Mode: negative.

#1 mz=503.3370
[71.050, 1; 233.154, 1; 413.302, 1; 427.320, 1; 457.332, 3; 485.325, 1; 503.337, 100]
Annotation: Best ion formula, uncertain: C30H47O6-. (p = 0.80). CE 27.5.
Annotated peaks: m/z 71.050 C4H7O-; m/z 457.332 C29H45O4- loss of CH2O2; m/z 503.337 C30H47O6- precursor

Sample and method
Species named by the depositors: Salix chienii
Acquired on: Q Exactive
Project: Reference metabolome of Salix chienii, several tissues, redundant spectra removed
